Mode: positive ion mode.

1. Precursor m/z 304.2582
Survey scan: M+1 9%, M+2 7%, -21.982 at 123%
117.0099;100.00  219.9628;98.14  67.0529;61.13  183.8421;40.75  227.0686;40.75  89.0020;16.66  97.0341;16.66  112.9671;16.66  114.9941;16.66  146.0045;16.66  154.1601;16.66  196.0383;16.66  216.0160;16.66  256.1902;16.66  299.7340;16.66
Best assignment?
Best ion formula, uncertain: C18H35NNaO+. This ion alone may not settle the call. Much of the strong signal is not assigned to this ion. RT 1414 s. Collision energy 20.

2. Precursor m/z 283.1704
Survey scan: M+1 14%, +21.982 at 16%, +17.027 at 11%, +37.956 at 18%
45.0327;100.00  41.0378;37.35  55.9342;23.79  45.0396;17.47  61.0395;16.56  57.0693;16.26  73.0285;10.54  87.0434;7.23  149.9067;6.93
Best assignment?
Ion C12H27O7+, likely [M+H]+ of C12H26O7; structure open. This scan alone may not settle the call. RT 1414 s. Collision energy 20.
Assigned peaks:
87.0434 C4H7O2+
73.0285 C3H5O2+
57.0693 C4H9+
45.0327 C2H5O+
41.0378 C3H5+
Candidates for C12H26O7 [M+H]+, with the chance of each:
Hexaethylene glycol, OCCOCCOCCOCCOCCOCCO 35%
other 65%

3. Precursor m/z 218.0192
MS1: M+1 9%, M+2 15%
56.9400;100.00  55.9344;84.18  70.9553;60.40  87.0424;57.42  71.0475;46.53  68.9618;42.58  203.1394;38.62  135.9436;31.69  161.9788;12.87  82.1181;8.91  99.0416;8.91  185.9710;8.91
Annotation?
Reads as inorganic or metal-containing ion. RT 1414 s. Collision energy 20.

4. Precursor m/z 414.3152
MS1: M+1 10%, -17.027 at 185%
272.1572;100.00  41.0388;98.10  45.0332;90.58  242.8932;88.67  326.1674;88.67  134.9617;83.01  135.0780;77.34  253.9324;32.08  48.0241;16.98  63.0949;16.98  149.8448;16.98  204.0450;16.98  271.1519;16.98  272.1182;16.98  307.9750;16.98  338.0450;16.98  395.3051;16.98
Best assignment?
Best ion formula, uncertain: C23H44NO5+. This ion alone may not settle the call. RT 1414 s. Collision energy 20.

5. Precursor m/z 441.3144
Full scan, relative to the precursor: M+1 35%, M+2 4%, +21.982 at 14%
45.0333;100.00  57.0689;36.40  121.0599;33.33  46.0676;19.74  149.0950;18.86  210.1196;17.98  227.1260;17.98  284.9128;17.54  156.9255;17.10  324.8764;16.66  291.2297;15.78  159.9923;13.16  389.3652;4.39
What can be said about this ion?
Tentatively CCCCCCCCCc1ccc(OCCOCCOCCOCCOCCO)cc1 (C25H44O6, [M+H]+). This scan alone may not settle the call. RT 1415 s. Collision energy 20.
Assigned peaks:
291.2297 C19H31O2+
227.1260 C12H19O4+
149.0950 C10H13O+
57.0689 C4H9+
45.0333 C2H5O+
Candidates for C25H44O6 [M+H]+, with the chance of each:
CCCCCCCCCc1ccc(OCCOCCOCCOCCOCCO)cc1 66%
other 34%

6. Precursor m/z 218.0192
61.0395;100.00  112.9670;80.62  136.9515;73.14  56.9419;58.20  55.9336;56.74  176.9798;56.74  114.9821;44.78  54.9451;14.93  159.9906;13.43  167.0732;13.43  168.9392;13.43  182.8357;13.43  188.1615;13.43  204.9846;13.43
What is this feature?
Reads as inorganic or metal-containing ion. RT 1415 s. Collision energy 20.

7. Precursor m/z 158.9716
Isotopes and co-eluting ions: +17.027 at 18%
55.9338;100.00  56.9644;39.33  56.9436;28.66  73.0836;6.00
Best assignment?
Reads as inorganic or metal-containing ion. This scan alone may not settle the call. RT 1415 s. Collision energy 20.

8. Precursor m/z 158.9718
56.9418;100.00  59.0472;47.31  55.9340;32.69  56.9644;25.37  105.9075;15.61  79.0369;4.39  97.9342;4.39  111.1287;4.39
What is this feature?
Reads as inorganic or metal-containing ion. This scan alone may not settle the call. RT 1415 s. Collision energy 20.

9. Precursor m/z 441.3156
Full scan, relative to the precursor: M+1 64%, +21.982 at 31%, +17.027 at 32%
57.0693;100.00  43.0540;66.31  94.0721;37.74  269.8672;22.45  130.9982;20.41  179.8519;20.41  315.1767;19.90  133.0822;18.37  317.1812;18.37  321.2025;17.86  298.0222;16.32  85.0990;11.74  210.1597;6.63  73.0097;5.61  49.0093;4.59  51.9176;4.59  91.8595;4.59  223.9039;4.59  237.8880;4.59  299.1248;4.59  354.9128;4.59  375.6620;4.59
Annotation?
Low-mass fragments fit 85.0990 C6H13+, 57.0693 C4H9+, 43.0540 C3H7+. No formula scored well. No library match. RT 1415 s. Collision energy 20.

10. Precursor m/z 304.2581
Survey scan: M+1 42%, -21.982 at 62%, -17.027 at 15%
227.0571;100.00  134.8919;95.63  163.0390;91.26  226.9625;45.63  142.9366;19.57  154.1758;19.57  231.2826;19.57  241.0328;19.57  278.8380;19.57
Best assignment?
Best ion formula, uncertain: C18H35NNaO+. This ion alone may not settle the call. Much of the strong signal is not assigned to this ion. RT 1415 s. Collision energy 20.

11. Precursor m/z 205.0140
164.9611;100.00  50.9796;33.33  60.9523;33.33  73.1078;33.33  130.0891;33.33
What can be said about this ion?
Reads as inorganic or metal-containing ion. RT 1415 s. Collision energy 20.

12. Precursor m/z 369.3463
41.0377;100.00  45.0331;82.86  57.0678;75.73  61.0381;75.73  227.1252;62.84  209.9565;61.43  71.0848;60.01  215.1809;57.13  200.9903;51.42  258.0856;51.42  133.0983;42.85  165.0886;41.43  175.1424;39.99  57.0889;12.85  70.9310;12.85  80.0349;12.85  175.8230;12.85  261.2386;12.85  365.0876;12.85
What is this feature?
Low-mass fragments fit 71.0848 C5H11+, 57.0678 C4H9+, 45.0331 C2H5O+, 41.0377 C3H5+. Formula candidates: C22H45N2O2+ (55% of fragment height). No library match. RT 1415 s. Collision energy 20.

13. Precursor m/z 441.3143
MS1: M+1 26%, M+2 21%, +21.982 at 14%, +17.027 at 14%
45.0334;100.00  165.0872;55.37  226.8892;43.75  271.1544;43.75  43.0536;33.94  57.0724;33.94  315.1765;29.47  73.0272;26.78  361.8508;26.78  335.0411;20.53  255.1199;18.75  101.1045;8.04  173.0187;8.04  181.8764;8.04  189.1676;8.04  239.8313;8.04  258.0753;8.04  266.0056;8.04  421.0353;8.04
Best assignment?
Tentatively CCCCCCCCCc1ccc(OCCOCCOCCOCCOCCO)cc1 (C25H44O6, [M+H]+). This scan alone may not settle the call. RT 1416 s. Collision energy 20.
Assigned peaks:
315.1765 C16H27O6+
271.1544 C14H23O5+
255.1199 C13H19O5+
73.0272 C3H5O2+
45.0334 C2H5O+
43.0536 C3H7+
Candidates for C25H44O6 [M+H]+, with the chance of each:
CCCCCCCCCc1ccc(OCCOCCOCCOCCOCCO)cc1 66%
other 34%

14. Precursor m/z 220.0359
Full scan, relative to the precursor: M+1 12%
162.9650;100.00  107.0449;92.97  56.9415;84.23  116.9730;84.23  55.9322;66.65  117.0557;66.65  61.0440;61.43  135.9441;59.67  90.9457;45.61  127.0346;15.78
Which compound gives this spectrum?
Reads as inorganic or metal-containing ion. RT 1416 s. Collision energy 20.

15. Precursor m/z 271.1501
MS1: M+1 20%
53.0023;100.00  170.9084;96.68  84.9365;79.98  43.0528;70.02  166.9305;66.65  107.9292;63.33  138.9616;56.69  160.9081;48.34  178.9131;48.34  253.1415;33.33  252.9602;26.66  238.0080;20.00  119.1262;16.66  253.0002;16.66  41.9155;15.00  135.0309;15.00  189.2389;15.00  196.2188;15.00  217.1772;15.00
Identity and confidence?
Mass differences fit H2O to 253.1415. Low-mass fragments fit 43.0528 C3H7+. No formula scored well. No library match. RT 1416 s. Collision energy 20.

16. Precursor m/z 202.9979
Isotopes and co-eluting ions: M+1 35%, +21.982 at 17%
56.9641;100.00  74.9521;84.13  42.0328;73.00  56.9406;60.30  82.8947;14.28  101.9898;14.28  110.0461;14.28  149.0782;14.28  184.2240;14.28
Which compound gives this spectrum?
Reads as inorganic or metal-containing ion. This scan alone may not settle the call. RT 1416 s. Collision energy 20.

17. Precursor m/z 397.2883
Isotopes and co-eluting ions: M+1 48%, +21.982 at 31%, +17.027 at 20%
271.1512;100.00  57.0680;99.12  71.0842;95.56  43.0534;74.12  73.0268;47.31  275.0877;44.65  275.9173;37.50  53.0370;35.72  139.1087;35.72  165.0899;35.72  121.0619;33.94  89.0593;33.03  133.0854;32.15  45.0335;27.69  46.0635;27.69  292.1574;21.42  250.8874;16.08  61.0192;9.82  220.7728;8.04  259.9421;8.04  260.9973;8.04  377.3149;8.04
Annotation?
Best ion formula, uncertain: C23H41O5+. This scan alone may not settle the call. RT 1416 s. Collision energy 20.
Assigned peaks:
271.1512 C14H23O5+
165.0899 C10H13O2+
73.0268 C3H5O2+
71.0842 C5H11+
57.0680 C4H9+
53.0370 C4H5+
45.0335 C2H5O+
43.0534 C3H7+

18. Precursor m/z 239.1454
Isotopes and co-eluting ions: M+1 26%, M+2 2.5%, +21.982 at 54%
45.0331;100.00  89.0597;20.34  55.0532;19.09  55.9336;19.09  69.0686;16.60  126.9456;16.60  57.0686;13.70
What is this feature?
Likely pentaethylene glycol, OCCOCCOCCOCCOCCO or a close isomer (C10H22O6, [M+H]+). Likely class: Organooxygen compounds. RT 1416 s. Collision energy 20.
Assigned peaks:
89.0597 C4H9O2+
69.0686 C5H9+
57.0686 C4H9+
55.0532 C4H7+
45.0331 C2H5O+
Candidates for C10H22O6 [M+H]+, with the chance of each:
pentaethylene glycol, OCCOCCOCCOCCOCCO 37%
other 63%

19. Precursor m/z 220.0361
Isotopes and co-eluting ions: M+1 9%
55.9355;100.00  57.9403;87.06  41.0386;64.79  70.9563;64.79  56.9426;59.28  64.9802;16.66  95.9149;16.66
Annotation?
Reads as inorganic or metal-containing ion. RT 1416 s. Collision energy 20.

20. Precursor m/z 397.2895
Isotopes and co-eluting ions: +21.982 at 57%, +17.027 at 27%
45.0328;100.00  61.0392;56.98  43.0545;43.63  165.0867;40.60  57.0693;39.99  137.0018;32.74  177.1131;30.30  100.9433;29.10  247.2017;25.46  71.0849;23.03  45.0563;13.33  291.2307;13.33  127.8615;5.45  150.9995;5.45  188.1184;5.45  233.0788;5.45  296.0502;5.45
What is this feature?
Best ion formula, uncertain: C23H41O5+. This scan alone may not settle the call. RT 1417 s. Collision energy 20.
Assigned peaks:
291.2307 C19H31O2+
247.2017 C17H27O+
71.0849 C5H11+
57.0693 C4H9+
45.0328 C2H5O+
43.0545 C3H7+

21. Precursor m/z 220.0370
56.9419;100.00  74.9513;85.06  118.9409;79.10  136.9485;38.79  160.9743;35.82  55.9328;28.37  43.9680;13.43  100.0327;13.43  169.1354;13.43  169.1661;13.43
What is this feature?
Reads as inorganic or metal-containing ion. RT 1417 s. Collision energy 20.

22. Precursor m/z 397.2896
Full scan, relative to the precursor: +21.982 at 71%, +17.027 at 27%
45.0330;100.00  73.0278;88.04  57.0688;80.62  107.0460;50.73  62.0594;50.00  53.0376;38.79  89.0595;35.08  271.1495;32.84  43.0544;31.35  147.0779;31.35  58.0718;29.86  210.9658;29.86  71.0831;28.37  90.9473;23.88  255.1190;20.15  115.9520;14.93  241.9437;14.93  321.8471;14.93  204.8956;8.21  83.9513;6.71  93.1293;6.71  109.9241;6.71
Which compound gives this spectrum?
Best ion formula, uncertain: C23H41O5+. This scan alone may not settle the call. RT 1417 s. Collision energy 20.
Assigned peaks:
271.1495 C14H23O5+
255.1190 C13H19O5+
147.0779 C10H11O+
73.0278 C3H5O2+
57.0688 C4H9+
53.0376 C4H5+
45.0330 C2H5O+
43.0544 C3H7+

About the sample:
Species: Homo sapiens
MS platform: Bruker TIMS tof MS
Material: urine
Extract: FASP filtrate
Run details: sample source: Urine; chromatography: Reversed phase; Bruker Intensity Solo 1.8 C18-2 (2.1 × 100 mm 1.8 μm 90 Å)
Study: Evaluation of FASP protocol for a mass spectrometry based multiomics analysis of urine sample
